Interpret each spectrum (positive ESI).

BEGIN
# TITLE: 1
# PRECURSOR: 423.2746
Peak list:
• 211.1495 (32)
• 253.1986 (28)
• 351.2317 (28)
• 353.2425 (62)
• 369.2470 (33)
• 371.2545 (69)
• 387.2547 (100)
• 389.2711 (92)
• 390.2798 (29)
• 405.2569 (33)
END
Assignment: Ion formula C24H39O6+; adduct and structure open. A better scan would help confirm this. tR 3.8 min.

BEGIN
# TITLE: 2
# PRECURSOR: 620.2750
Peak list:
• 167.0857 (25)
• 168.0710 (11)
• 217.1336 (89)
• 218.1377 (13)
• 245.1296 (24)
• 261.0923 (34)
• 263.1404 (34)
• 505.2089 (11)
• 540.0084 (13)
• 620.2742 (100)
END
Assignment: Ion C29H42N5O8S+, likely [M+H]+ of C29H41N5O8S; structure open. A better scan would help confirm this. tR 3.8 min.
Peak formulas, by exact mass: 168.0710: C8H12N2S+•; 217.1336: C13H17N2O+; 245.1296: C14H17N2O2+; 261.0923: C18H13O2+; 263.1404: C14H19N2O3+; 505.2089: C27H29N4O6+; 620.2742: precursor
Chance of each structure for C29H41N5O8S [M+H]+: CSCCC(NC(=O)C(N)CCC(=O)O)C(=O)N1CCCC1C(=O)NC(Cc1ccccc1)C(=O)N1CCCC1C(=O)O (in silico), p=0.19; not listed, p=0.81

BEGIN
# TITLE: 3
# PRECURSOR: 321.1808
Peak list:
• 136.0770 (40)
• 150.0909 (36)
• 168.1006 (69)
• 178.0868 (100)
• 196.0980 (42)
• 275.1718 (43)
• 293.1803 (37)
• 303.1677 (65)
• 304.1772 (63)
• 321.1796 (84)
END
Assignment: Ion C17H25N2O4+, likely [M+H]+ of C17H24N2O4; structure open. tR 3.9 min.

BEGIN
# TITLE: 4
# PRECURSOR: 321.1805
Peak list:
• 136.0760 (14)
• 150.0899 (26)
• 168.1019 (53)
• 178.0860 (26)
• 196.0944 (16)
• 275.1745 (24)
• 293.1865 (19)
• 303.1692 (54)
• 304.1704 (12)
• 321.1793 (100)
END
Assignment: Ion C17H25N2O4+, likely [M+H]+ of C17H24N2O4; structure open. tR 3.8 min.
Peak formulas, by exact mass: 136.0760: C8H10NO+; 168.1019: C9H14NO2+; 178.0860: C10H12NO2+; 275.1745: C16H23N2O2+; 293.1865: C16H25N2O3+; 303.1692: C17H23N2O3+; 321.1793: precursor

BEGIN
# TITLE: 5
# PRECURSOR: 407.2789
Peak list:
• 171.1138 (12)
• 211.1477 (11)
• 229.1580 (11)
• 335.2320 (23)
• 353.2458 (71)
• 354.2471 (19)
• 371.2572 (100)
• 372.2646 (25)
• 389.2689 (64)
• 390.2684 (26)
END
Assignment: Tentatively 3-Dehydrocholic acid, CC(CCC(=O)O)C1CCC2C3C(O)CC4CC(=O)CCC4(C)C3CC(O)C12C or a related isomer (C24H38O5, [M+H]+). tR 3.9 min.
Peak formulas, by exact mass: 211.1477: C16H19+; 229.1580: C16H21O+; 353.2458: C24H33O2+; 371.2572: C24H35O3+; 372.2646: C24H36O3+•; 389.2689: C24H37O4+
Chance of each structure for C24H38O5 [M+H]+: 3-Dehydrocholic acid, CC(CCC(=O)O)C1CCC2C3C(O)CC4CC(=O)CCC4(C)C3CC(O)C12C, p=0.24; not listed, p=0.76

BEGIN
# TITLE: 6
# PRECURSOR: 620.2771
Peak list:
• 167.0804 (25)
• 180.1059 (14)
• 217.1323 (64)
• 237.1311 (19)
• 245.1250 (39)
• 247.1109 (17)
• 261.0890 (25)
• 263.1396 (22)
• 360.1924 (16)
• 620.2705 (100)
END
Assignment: No confident match or formula. tR 3.7 min.

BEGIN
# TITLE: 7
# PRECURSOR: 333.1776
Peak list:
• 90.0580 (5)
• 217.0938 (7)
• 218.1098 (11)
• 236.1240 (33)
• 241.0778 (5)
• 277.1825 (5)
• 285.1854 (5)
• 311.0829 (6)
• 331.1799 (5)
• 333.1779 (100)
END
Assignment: Ion formula probably C16H26N2NaO4+. A better scan would help confirm this. tR 3.7 min.

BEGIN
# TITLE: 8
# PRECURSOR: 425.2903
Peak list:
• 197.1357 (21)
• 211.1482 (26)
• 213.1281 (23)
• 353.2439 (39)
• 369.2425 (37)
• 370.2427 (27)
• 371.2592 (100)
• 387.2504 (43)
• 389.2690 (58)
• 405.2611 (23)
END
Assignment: Ion formula probably C24H41O6+. tR 3.9 min.

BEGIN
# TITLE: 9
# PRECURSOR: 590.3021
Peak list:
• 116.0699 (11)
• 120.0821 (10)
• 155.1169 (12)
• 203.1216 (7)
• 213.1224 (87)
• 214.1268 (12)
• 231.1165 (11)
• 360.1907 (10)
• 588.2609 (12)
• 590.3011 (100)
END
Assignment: Ion C29H44N5O6S+, likely [M+H]+ of C29H43N5O6S; structure open. A better scan would help confirm this. tR 3.7 min.
Peak formulas, by exact mass: 116.0699: C5H10NO2+; 203.1216: C9H19N2OS+; 590.3011: precursor
Chance of each structure for C29H43N5O6S [M+H]+: CSCCC(NC(=O)C(N)C(C)C)C(=O)NC(Cc1ccccc1)C(=O)N1CCCC1C(=O)N1CCCC1C(=O)O (in silico), p=0.16; not listed, p=0.84

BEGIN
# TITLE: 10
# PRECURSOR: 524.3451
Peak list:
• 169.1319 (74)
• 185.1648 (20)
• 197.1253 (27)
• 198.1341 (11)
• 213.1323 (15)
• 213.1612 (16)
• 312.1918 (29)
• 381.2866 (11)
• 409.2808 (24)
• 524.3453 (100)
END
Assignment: Ion formula probably C26H46N5O6+. A better scan would help confirm this. tR 3.9 min.
Peak formulas, by exact mass: 185.1648: C10H21N2O+; 197.1253: C5H17N4O4+; 198.1341: C8H16N5O+; 312.1918: C15H26N3O4+; 381.2866: C20H37N4O3+; 409.2808: C21H37N4O4+; 524.3453: precursor
Chance of each structure for C26H45N5O6 [M+H]+: CC(C)CC(NC(=O)C(N)C(C)C)C(=O)N1CCCC1C(=O)NC(C(=O)N1CCCC1C(=O)O)C(C)C, p=0.13; not listed, p=0.87

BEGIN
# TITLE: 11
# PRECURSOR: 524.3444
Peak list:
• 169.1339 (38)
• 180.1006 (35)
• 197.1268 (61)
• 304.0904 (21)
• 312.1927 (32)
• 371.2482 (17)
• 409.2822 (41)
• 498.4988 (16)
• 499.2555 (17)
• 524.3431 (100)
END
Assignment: Ion formula probably C26H46N5O6+. A better scan would help confirm this. tR 3.9 min.

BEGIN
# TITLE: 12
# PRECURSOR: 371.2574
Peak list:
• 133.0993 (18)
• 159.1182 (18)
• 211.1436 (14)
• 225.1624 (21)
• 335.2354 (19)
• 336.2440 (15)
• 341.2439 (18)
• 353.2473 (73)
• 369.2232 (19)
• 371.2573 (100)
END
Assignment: Ion formula C24H35O3+; adduct and structure open. tR 3.8 min.

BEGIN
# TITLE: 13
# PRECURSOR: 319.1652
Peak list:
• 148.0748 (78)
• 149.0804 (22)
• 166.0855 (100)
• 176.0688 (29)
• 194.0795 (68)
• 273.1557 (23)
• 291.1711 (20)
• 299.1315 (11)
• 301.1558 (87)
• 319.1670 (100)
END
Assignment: Ion C17H23N2O4+, likely [M+H]+ of C17H22N2O4; structure open. A better scan would help confirm this. tR 3.8 min.
Peak formulas, by exact mass: 148.0748: C9H10NO+; 166.0855: C9H12NO2+; 291.1711: C16H23N2O3+; 301.1558: C17H21N2O3+; 319.1670: precursor
Chance of each structure for C17H22N2O4 [M+H]+: CCc1c(Cc2[nH]c(C(=O)O)c(C)c2CC)[nH]c(C(=O)O)c1C, p=0.15; not listed, p=0.85

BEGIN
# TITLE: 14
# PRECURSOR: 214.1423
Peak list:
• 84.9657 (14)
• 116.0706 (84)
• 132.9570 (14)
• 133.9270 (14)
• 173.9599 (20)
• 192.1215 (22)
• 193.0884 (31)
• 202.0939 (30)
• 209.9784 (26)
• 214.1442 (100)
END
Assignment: Ion formula C11H20NO3+; adduct and structure open. A better scan would help confirm this. Much of the strong signal is not assigned to this ion. tR 3.7 min.

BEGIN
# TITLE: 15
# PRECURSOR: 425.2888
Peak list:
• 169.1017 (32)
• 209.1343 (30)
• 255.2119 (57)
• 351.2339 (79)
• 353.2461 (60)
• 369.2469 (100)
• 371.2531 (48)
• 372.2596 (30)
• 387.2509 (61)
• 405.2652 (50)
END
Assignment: Ion formula probably C24H41O6+. Much of the strong signal is not assigned to this ion. tR 3.8 min.

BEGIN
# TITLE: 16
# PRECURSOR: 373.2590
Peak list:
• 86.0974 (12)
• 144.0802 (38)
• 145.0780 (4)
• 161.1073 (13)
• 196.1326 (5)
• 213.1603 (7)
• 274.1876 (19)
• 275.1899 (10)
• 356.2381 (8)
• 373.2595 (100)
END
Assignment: By mass alone: 161.1073 C10H13N2+, 144.0802 C10H10N+. tR 3.7 min.

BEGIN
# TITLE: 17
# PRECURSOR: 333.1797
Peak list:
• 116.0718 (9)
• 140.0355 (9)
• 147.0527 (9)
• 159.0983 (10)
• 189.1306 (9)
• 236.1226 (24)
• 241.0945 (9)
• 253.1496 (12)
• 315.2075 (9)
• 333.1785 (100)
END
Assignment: Ion formula probably C16H26N2NaO4+. A better scan would help confirm this. tR 3.7 min.

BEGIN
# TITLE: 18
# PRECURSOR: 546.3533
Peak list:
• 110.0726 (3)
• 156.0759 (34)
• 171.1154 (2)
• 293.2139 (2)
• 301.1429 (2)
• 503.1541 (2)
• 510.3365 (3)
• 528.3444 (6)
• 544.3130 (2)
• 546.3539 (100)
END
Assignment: Ion C30H48N3O6+, likely [M+H]+ of C30H47N3O6; structure open. tR 3.7 min.
Peak formulas, by exact mass: 156.0759: C6H10N3O2+; 301.1429: C18H21O4+; 528.3444: C30H46N3O5+; 546.3539: precursor
Chance of each structure for C30H47N3O6 [M+H]+: CC(CCC(=O)c1ncc(CC(N)C(=O)O)[nH]1)C1CCC2C3C(O)CC4CC(O)CCC4(C)C3CC(O)C12C, p=0.05; His-bMCA, CC(CCC(=O)NC(Cc1cnc[nH]1)C(=O)O)C1CCC2C3C(O)C(O)C4CC(O)CCC4(C)C3CCC12C (in silico), p=0.05; His-CA, CC(CCC(=O)NC(Cc1cnc[nH]1)C(=O)O)C1CCC2C3C(O)CC4CC(O)CCC4(C)C3CC(O)C12C, p=0.04; not listed, p=0.86

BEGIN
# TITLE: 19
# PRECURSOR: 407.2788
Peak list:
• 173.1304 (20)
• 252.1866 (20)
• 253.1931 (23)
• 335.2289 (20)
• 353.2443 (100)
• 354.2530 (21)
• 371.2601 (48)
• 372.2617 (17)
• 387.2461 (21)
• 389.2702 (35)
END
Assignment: Ion formula C24H39O5+; adduct and structure open. tR 3.8 min.

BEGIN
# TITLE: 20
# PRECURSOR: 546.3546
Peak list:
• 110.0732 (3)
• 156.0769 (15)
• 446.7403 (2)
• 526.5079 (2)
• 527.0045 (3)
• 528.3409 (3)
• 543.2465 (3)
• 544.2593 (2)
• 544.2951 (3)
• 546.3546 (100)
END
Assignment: Ion formula probably C30H48N3O6+. tR 3.7 min.
Peak formulas, by exact mass: 156.0769: C6H10N3O2+; 528.3409: C30H46N3O5+; 546.3546: precursor

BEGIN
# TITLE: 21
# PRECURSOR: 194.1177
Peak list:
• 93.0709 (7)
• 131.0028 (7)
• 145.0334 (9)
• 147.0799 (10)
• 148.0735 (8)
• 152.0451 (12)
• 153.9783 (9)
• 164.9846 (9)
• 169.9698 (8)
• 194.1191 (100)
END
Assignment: Ion formula probably C11H16NO2+. tR 3.7 min.

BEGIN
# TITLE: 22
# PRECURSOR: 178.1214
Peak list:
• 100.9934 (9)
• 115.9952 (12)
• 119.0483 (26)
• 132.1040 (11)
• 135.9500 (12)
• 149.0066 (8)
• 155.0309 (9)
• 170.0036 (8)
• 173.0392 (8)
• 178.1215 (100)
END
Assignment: Ion formula probably C11H16NO+. A better scan would help confirm this. tR 3.7 min.

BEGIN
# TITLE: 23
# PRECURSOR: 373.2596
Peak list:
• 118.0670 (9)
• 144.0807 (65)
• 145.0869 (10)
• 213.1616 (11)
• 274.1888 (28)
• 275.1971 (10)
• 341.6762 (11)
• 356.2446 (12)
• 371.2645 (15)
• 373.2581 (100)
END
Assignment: Ion formula C21H33N4O2+; adduct and structure open. A better scan would help confirm this. tR 3.7 min.

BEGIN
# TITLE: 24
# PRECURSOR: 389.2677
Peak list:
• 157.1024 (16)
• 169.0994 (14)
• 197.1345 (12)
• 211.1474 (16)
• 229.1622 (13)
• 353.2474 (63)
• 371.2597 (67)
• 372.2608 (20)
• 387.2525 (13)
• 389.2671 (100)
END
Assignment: Ion formula C24H37O4+; adduct and structure open. tR 3.9 min.

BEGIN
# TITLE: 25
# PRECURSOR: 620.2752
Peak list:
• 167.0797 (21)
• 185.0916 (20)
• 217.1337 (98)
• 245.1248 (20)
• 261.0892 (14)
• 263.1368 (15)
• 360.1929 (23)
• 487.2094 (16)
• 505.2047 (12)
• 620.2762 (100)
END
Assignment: Ion C29H42N5O8S+, likely [M+H]+ of C29H41N5O8S; structure open. Likely class: Polypeptides. A better scan would help confirm this. tR 3.8 min.
Peak formulas, by exact mass: 185.0916: C8H13N2O3+; 217.1337: C13H17N2O+; 245.1248: C9H17N4O4+; 505.2047: C28H31N3O4S+•; 620.2762: precursor
Chance of each structure for C29H41N5O8S [M+H]+: CSCCC(NC(=O)C(N)CCC(=O)O)C(=O)N1CCCC1C(=O)NC(Cc1ccccc1)C(=O)N1CCCC1C(=O)O (in silico), p=0.19; not listed, p=0.81

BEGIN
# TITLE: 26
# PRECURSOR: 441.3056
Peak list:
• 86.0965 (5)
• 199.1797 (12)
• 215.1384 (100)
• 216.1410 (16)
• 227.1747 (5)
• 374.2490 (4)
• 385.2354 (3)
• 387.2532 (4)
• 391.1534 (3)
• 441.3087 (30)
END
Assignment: Ion formula probably C22H41N4O5+. tR 3.9 min.
Peak formulas, by exact mass: 86.0965: C5H12N+; 199.1797: C11H23N2O+; 215.1384: C10H19N2O3+; 227.1747: C12H23N2O2+; 441.3087: precursor

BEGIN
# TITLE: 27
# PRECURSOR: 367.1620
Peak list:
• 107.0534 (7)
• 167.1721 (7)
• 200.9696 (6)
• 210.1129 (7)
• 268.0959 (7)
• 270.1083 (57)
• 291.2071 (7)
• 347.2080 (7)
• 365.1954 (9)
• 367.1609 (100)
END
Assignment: Ion formula probably C19H24N2NaO4+. A better scan would help confirm this. tR 3.9 min.

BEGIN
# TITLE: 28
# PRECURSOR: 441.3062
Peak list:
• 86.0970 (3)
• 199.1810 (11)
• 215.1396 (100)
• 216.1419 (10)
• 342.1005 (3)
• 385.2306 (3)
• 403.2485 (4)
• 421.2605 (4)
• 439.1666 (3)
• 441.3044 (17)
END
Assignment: Ion formula probably C22H41N4O5+. A better scan would help confirm this. tR 4.0 min.
Peak formulas, by exact mass: 199.1810: C11H23N2O+; 215.1396: C10H19N2O3+; 441.3044: precursor

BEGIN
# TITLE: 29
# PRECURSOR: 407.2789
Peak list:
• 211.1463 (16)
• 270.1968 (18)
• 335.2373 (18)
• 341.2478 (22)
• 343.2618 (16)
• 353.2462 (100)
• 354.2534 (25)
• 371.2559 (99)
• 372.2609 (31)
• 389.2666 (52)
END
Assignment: Tentatively 3-Dehydrocholic acid, CC(CCC(=O)O)C1CCC2C3C(O)CC4CC(=O)CCC4(C)C3CC(O)C12C or a related isomer (C24H38O5, [M+H]+). tR 3.8 min.
Peak formulas, by exact mass: 270.1968: C19H26O+•; 335.2373: C24H31O+; 341.2478: C23H33O2+; 343.2618: C23H35O2+; 353.2462: C24H33O2+; 389.2666: C24H37O4+
Chance of each structure for C24H38O5 [M+H]+: 3-Dehydrocholic acid, CC(CCC(=O)O)C1CCC2C3C(O)CC4CC(=O)CCC4(C)C3CC(O)C12C, p=0.23; not listed, p=0.77

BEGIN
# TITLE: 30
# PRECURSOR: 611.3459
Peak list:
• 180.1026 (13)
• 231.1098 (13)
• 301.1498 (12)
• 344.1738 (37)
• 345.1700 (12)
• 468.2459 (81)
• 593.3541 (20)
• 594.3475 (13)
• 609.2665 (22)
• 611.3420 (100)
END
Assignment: Ion formula C33H47N4O7+; adduct and structure open. A better scan would help confirm this. tR 3.9 min.

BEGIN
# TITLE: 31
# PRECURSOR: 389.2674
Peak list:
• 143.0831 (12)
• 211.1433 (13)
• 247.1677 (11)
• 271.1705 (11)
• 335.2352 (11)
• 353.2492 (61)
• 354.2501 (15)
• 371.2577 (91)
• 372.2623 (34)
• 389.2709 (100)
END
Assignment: Ion formula C24H37O4+; adduct and structure open. Likely class: Steroids and steroid derivatives. A better scan would help confirm this. tR 3.9 min.
Peak formulas, by exact mass: 271.1705: C18H23O2+; 353.2492: C24H33O2+; 371.2577: C24H35O3+; 389.2709: precursor
Chance of each structure: 3,12-Diketocholanic acid, CC(CCC(=O)O)C1CCC2C3CCC4CC(=O)CCC4(C)C3CC(=O)C12C as [M+H]+, p=0.22; 7-Ketodeoxycholic acid, CC(CCC(=O)O)C1CCC2C3C(=O)CC4CC(O)CCC4(C)C3CC(O)C12C as [M+H-H2O]+, p=0.06; 1beta-Hydroxycholic acid, CC(CCC(=O)O)C1CCC2C3C(O)CC4CC(O)CC(O)C4(C)C3CC(O)C12C as [M+H-2H2O]+, p=0.04; not listed, p=0.68

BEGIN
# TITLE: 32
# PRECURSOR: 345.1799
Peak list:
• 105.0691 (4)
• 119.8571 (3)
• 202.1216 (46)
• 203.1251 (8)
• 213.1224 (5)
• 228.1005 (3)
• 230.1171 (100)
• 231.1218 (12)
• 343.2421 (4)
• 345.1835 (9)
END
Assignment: Ion C19H25N2O4+, likely [M+H]+ of C19H24N2O4; structure open. A better scan would help confirm this. tR 3.9 min.
Peak formulas, by exact mass: 213.1224: C10H17N2O3+; 230.1171: C14H16NO2+; 345.1835: precursor

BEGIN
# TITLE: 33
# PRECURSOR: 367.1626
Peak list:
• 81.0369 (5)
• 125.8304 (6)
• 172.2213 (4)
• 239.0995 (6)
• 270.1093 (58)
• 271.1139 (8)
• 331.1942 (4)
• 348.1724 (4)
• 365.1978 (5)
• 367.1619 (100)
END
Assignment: Ion formula probably C19H24N2NaO4+. tR 3.9 min.
Peak formulas, by exact mass: 239.0995: C9H16N2NaO4+; 270.1093: C14H17NNaO3+; 367.1619: precursor
Chance of each structure for C19H24N2O4 [M+Na]+: O=C(O)C1CCCN1C(=O)C1CCN(C(=O)Cc2ccccc2)CC1 (in silico), p=0.08; COc1cc2c(cc1OC)C(C)N(CC(=O)NCc1ccco1)CC2, p=0.03; not listed, p=0.89

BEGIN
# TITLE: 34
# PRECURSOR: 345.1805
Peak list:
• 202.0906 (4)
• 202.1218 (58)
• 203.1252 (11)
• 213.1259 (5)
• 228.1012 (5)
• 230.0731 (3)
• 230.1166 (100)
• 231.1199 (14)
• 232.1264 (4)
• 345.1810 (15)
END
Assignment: Ion C19H25N2O4+, likely [M+H]+ of C19H24N2O4; structure open. tR 4.0 min.
Peak formulas, by exact mass: 202.1218: C13H16NO+; 228.1012: C14H14NO2+; 230.1166: C14H16NO2+; 345.1810: precursor
Chance of each structure for C19H24N2O4 [M+H]+: CC(C)C(NC(=O)C=Cc1ccccc1)C(=O)N1CCCC1C(=O)O, p=0.16; O=C(O)C1CCCN1C(=O)C1CCCN1C(=O)CCc1ccccc1 (in silico), p=0.07; not listed, p=0.77

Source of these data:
Species: Mus musculus
Acquired on: maXis
Preparation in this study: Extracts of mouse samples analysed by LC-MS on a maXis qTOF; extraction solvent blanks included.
Sample metadata: genotype: wild type; model: MUP-uPA
Project: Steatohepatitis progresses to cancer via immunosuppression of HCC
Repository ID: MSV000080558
